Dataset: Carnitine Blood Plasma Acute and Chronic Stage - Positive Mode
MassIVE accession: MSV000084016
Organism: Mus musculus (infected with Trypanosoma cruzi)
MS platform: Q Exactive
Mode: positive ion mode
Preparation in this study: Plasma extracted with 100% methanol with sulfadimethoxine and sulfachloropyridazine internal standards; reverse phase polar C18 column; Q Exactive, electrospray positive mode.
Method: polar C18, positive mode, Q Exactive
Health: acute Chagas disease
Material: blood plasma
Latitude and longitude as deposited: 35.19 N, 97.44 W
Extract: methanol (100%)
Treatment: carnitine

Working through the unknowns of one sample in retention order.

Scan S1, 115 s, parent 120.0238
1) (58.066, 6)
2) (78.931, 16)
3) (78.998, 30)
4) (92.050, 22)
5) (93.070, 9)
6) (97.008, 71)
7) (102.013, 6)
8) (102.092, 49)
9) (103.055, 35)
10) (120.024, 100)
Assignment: Unassigned.

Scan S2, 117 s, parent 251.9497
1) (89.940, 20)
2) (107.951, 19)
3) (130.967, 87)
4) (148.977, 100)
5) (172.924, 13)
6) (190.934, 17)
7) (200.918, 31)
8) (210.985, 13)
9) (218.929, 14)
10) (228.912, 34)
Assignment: Likely inorganic or metal-containing ion. (p = 0.80)

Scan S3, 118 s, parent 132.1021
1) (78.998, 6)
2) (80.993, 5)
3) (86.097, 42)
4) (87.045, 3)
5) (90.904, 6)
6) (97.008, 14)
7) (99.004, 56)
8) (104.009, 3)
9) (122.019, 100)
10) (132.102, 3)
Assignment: Ion formula C6H14NO2+; adduct and structure open. Much of the strong signal is not assigned to this ion.

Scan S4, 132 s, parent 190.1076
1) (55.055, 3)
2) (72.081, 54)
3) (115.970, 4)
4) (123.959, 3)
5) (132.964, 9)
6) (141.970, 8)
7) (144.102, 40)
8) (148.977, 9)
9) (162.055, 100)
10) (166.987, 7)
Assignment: Ion formula C8H16NO4+; adduct and structure open.

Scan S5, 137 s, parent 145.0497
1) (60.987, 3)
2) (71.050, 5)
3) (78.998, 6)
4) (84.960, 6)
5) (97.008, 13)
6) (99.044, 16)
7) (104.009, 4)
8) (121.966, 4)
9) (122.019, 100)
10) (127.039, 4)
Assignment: Ion formula C6H9O4+; adduct and structure open. Much of the strong signal is not assigned to this ion.

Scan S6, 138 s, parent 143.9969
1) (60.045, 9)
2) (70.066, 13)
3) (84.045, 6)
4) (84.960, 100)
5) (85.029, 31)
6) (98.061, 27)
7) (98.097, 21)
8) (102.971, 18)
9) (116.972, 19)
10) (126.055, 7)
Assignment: Likely inorganic or metal-containing ion. A better scan would help confirm this. (p = 0.78)

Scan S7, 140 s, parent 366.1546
1) (134.060, 2)
2) (148.076, 12) C9H10NO+
3) (159.196, 2)
4) (160.076, 3)
5) (190.123, 100) C12H16NO+
6) (215.778, 2)
7) (251.214, 2)
8) (315.208, 2)
9) (366.154, 26) C18H24NO7+ precursor
Assignment: C18H24NO7+; most likely C18H23NO7 as [M+H]+. No structure assigned. A better scan would help confirm this. (p = 0.86)

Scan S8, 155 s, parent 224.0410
1) (61.011, 43) C2H5S+
2) (88.022, 78) C3H6NS+
3) (130.032, 9) C5H8NOS+
4) (132.959, 7)
5) (134.027, 100) C4H8NO2S+
6) (155.975, 24)
7) (156.983, 6)
8) (176.038, 10) C6H10NO3S+
9) (177.956, 17)
10) (200.972, 21)
Assignment: C7H14NO3S2+; most likely C7H13NO3S2 as [M+H]+. No structure assigned. Likely class: Carboxylic acids and derivatives. (p = 0.88).
Possible structures for C7H13NO3S2 [M+H]+ (probability): 2-acetamido-3-(methylsulfanylmethylsulfanyl)propanoic acid, CSCSCC(NC(C)=O)C(=O)O, p=45%; other, p=55%

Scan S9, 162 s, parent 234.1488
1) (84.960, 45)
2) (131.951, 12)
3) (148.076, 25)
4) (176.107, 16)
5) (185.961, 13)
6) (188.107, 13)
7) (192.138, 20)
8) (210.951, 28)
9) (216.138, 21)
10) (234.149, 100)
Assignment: Ion formula probably C14H20NO2+.

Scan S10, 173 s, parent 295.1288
1) (82.066, 23) C5H8N+
2) (84.081, 66) C5H10N+
3) (94.065, 28) C6H8N+
4) (134.097, 48) C9H12N+
5) (138.055, 20) C7H8NO2+
6) (146.096, 44) C10H12N+
7) (148.112, 100) C10H14N+
8) (163.123, 25) C10H15N2+
9) (192.102, 52) C11H14NO2+
10) (251.138, 27)
Assignment: Ion formula probably C14H19N2O5+. Likely class: Carboxylic acids and derivatives. (p = 0.69)

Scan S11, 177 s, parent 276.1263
1) (93.070, 56) C7H9+
2) (117.070, 26) C9H9+
3) (121.065, 34) C8H9O+
4) (135.081, 100) C9H11O+
5) (163.075, 75) C10H11O2+
6) (181.086, 59) C10H13O3+
7) (199.097, 39) C10H15O4+
8) (208.883, 25)
9) (226.894, 24)
10) (259.100, 75) C12H19O4S+
Assignment: C12H22NO4S+; most likely C12H18O4S as [M+NH4]+. No structure assigned. (p = 0.84)

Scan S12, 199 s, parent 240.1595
1) (69.070, 54) C5H9+
2) (73.029, 45) C3H5O2+
3) (76.040, 72) C2H6NO2+
4) (81.070, 52) C6H9+
5) (89.060, 64)
6) (95.086, 45) C7H11+
7) (123.117, 100) C9H15+
8) (172.097, 37) C8H14NO3+
9) (195.123, 100)
10) (240.159, 73) C13H22NO3+ precursor
Assignment: C13H22NO3+; most likely C13H21NO3 as [M+H]+. No structure assigned. Likely class: Carboxylic acids and derivatives. (p = 0.80).
Possible structures for C13H21NO3 [M+H]+ (probability): CC(C)=CCCC(C)=CCC(=O)NCC(=O)O (in silico), p=18%; other, p=82%

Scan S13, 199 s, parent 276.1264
1) (58.996, 14) C2H3S+
2) (93.070, 16) C7H9+
3) (154.123, 19) C9H16NO+
4) (180.888, 18)
5) (208.883, 22)
6) (212.111, 22) C11H18NOS+
7) (226.894, 19)
8) (252.872, 21)
9) (258.116, 18) C12H20NO3S+
10) (276.126, 100) C12H22NO4S+ precursor
Assignment: Tentatively 2-(7-carboxyheptyl)-1,3-thiazolidine-4-carboxylic acid, O=C(O)CCCCCCCC1NC(C(=O)O)CS1 (C12H21NO4S, [M+H]+). (p = 0.56).
Possible structures for C12H21NO4S [M+H]+ (probability): 2-(7-carboxyheptyl)-1,3-thiazolidine-4-carboxylic acid, O=C(O)CCCCCCCC1NC(C(=O)O)CS1, p=56%; other, p=44%

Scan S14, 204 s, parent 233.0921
1) (118.065, 16) C8H8N+
2) (130.065, 100) C9H8N+
3) (132.081, 34) C9H10N+
4) (144.081, 24) C10H10N+
5) (146.060, 34) C9H8NO+
6) (159.092, 45) C10H11N2+
7) (169.076, 22) C11H9N2+
8) (170.060, 36) C11H8NO+
9) (187.086, 55) C11H11N2O+
10) (188.071, 70) C11H10NO2+
Assignment: Tentatively O=CNC(Cc1c[nH]c2ccccc12)C(=O)O (C12H12N2O3, [M+H]+). Likely class: Carboxylic acids and derivatives. (p = 0.54).
Possible structures for C12H12N2O3 [M+H]+ (probability): O=CNC(Cc1c[nH]c2ccccc12)C(=O)O, p=54%; other, p=46%

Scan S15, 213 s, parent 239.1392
1) (55.935, 3)
2) (84.081, 13) C5H10N+
3) (89.060, 31)
4) (130.086, 4) C6H12NO2+
5) (133.086, 13)
6) (134.097, 100) C9H12N+
7) (197.129, 23) C10H17N2O2+
8) (198.001, 3)
9) (216.011, 2)
10) (239.139, 15) C12H19N2O3+ precursor
Assignment: Ion formula probably C12H19N2O3+. Likely class: Carboxylic acids and derivatives. (p = 0.72).
Possible structures for C12H18N2O3 [M+H]+ (probability): CC(=O)NC(CCCCn1cccc1)C(=O)O (in silico), p=17%; other, p=83%

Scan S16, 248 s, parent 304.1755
1) (69.034, 9) C4H5O+ (*C(=O)C(=C)C)
2) (84.960, 1)
3) (113.060, 100) C6H9O2+ (*CCOC(=O)C(=C)C)
4) (180.888, 11)
5) (197.891, 5)
6) (208.883, 17)
7) (215.901, 2)
8) (226.893, 18)
9) (280.867, 17)
10) (300.066, 1)
Assignment: Likely C=C(C)C(=O)OCCOCCOCCOC(=O)C(=C)C (C14H22O6, [M+NH4]+). (p = 0.74).
Possible structures for C14H22O6 [M+NH4]+ (probability): C=C(C)C(=O)OCCOCCOCCOC(=O)C(=C)C, p=74%; other, p=26%

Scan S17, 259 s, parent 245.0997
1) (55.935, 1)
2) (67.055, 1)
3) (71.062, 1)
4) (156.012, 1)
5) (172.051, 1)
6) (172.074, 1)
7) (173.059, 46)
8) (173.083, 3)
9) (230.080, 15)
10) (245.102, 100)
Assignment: Tentatively 2-[2-[2-(2-hydroxyethoxy)ethoxy]ethoxy]ethyl formate, O=COCCOCCOCCOCCO (C9H18O6, [M+Na]+). This ion alone may not settle the call. (p = 0.67)

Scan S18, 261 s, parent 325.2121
1) (70.066, 65) C4H8N+
2) (80.050, 30) C5H6N+
3) (116.071, 31) C5H10NO2+
4) (132.081, 23) C9H10N+
5) (154.086, 20) C8H12NO2+
6) (178.086, 12) C10H12NO2+
7) (206.118, 27) C12H16NO2+
8) (237.124, 12) C12H17N2O3+
9) (269.149, 100) C13H21N2O4+
10) (325.211, 43) C17H29N2O4+ precursor
Assignment: Ion formula probably C17H29N2O4+. (p = 0.66)

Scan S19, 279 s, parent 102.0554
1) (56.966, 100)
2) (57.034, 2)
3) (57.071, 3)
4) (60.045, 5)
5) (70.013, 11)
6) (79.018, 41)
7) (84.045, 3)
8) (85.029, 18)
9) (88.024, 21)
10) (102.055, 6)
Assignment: Ion formula probably C4H8NO2+. Much of the strong signal is not assigned to this ion.

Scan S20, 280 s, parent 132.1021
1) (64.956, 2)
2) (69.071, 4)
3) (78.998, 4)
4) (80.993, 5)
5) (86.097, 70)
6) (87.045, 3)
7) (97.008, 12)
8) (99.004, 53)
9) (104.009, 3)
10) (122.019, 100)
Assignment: Ion formula C6H14NO2+; adduct and structure open. Much of the strong signal is not assigned to this ion.

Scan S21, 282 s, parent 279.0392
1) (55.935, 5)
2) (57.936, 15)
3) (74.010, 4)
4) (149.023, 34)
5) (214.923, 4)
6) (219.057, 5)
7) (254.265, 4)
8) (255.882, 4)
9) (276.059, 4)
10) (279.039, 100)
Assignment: Likely inorganic or metal-containing ion. (p = 0.80)

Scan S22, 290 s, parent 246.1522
1) (58.996, 24) C2H3S+
2) (67.055, 18) C5H7+
3) (69.071, 21) C5H9+
4) (81.070, 29) C6H9+
5) (86.990, 13) C3H3OS+
6) (87.027, 25) C4H7S+
7) (142.159, 43) C9H20N+
8) (200.147, 17) C11H22NS+
9) (229.125, 54)
10) (246.152, 100) C12H24NO2S+ precursor
Assignment: Ion formula C12H24NO2S+; adduct and structure open. Likely class: Carboxylic acids and derivatives. (p = 1.00)

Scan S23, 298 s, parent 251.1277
1) (57.071, 4)
2) (59.050, 1)
3) (67.055, 1)
4) (93.070, 1)
5) (135.044, 9) C8H7O2+
6) (139.039, 12) C7H7O3+
7) (153.055, 18) C8H9O3+
8) (209.117, 100) C12H17O3+
9) (209.944, 1)
10) (251.126, 5) C14H19O4+ precursor
Assignment: C14H19O4+; most likely C14H18O4 as [M+H]+. No structure assigned. (p = 0.78)

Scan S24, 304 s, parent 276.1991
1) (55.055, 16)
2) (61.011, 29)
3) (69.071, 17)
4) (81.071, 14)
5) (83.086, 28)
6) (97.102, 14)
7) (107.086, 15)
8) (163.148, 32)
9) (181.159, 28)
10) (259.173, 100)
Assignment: Tentative formulas, best first: C14H30NO2S+ 0.89. Top candidate: [M+H]+ of C14H29NO2S. Under C14H30NO2S+: assigned ions: 259.173 C14H27O2S+, 181.159 C12H21O+, 163.148 C12H19+, 107.086 C8H11+, 97.102 C7H13+, 83.086 C6H11+, 81.071 C6H9+, 69.071 C5H9+, 61.011 C2H5S+, 55.055 C4H7+. Precursor loses NH3 to 259.173.

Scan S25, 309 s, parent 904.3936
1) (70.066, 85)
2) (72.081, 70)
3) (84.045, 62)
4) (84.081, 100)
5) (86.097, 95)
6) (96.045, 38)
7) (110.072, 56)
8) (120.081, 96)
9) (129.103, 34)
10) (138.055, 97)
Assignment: Small ions: 129.103 C6H13N2O+, 120.081 C8H10N+, 110.072 C5H8N3+, 96.045 C5H6NO+, 86.097 C5H12N+, 84.081 C5H10N+, 84.045 C4H6NO+, 72.081 C4H10N+, 70.066 C4H8N+.

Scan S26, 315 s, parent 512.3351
1) (60.081, 16) C3H10N+
2) (71.074, 6)
3) (86.097, 47) C5H12N+
4) (98.984, 2)
5) (104.107, 100) C5H14NO+
6) (125.000, 24) C2H6O4P+
7) (184.073, 96) C5H15NO4P+
8) (494.323, 8)
9) (512.335, 41) C24H51NO8P+ precursor
Assignment: A weak lead: LPC 16:0;O, C24H50NO8P, [M+H]+. (p = 0.99)

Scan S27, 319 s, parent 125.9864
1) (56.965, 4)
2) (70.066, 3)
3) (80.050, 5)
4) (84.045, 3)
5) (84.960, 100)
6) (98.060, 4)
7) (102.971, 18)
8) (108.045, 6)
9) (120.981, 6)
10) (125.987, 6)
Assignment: Likely calcium adduct ion: CaC3H4NO2+. (p = 0.65)

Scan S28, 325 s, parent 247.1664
1) (69.071, 7) C5H9+
2) (81.070, 10) C6H9+
3) (95.086, 7) C7H11+
4) (98.976, 15)
5) (116.986, 7)
6) (123.117, 5)
7) (124.087, 100) C6H10N3+
8) (206.088, 17)
9) (215.093, 8)
10) (247.167, 6) C12H19N6+ precursor
Assignment: Ion formula probably C12H19N6+. (p = 0.89)

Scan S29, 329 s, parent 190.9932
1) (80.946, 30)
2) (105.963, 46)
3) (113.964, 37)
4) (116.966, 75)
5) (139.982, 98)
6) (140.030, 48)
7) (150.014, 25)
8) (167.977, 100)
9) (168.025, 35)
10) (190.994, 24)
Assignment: Likely inorganic or metal-containing ion. (p = 0.80)

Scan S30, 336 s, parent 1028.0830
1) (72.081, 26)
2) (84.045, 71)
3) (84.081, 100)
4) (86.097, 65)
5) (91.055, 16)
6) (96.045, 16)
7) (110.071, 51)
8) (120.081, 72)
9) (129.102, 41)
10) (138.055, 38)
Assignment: Small ions: 120.081 C8H10N+, 110.071 C5H8N3+, 96.045 C5H6NO+, 91.055 C7H7+, 86.097 C5H12N+, 84.081 C5H10N+, 84.045 C4H6NO+, 72.081 C4H10N+.

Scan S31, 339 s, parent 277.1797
1) (56.965, 2)
2) (57.071, 33) C4H9+
3) (84.960, 6)
4) (123.044, 3)
5) (163.075, 2)
6) (171.139, 2)
7) (179.107, 25) C11H15O2+
8) (219.138, 6) C14H19O2+
9) (235.169, 86) C15H23O2+
10) (277.179, 100) C17H25O3+ precursor
Assignment: [M+H]+ of C17H24O3; a weak lead is (2,6-ditert-butyl-4-formylphenyl) acetate, CC(=O)Oc1c(C(C)(C)C)cc(C=O)cc1C(C)(C)C or something close to it. (p = 0.51).
Possible structures for C17H24O3 [M+H]+ (probability): (2,6-ditert-butyl-4-formylphenyl) acetate, CC(=O)Oc1c(C(C)(C)C)cc(C=O)cc1C(C)(C)C, p=21%; (2,4-ditert-butyl-6-formylphenyl) acetate, CC(=O)Oc1c(C=O)cc(C(C)(C)C)cc1C(C)(C)C, p=5%; (3,6-ditert-butyl-2-formylphenyl) acetate, CC(=O)Oc1c(C(C)(C)C)ccc(C(C)(C)C)c1C=O, p=3%; CC(=O)OC=C1C=C(C(C)(C)C)C(=O)C(C(C)(C)C)=C1, p=3%; other, p=68%

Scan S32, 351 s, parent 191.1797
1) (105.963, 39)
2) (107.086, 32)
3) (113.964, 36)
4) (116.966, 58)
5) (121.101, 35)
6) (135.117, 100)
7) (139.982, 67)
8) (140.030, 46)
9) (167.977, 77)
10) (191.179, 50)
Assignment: Ion formula C14H23+; adduct and structure open. A better scan would help confirm this. Much of the strong signal is not assigned to this ion.

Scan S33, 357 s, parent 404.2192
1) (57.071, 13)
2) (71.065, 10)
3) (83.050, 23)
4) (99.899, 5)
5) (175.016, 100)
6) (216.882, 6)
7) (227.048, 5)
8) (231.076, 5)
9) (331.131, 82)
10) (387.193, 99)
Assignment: Likely metal adduct ion. (p = 0.57)

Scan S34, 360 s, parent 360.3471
1) (57.071, 18) C4H9+
2) (70.066, 18) C4H8N+
3) (71.086, 10) C5H11+
4) (85.102, 2)
5) (88.076, 49) C4H10NO+
6) (114.072, 27)
7) (132.103, 2) C6H14NO2+
8) (150.113, 3) C6H16NO3+
9) (298.311, 19) C19H40NO+
10) (360.350, 100) C21H46NO3+ precursor
Assignment: Ion formula probably C21H46NO3+. (p = 0.82)
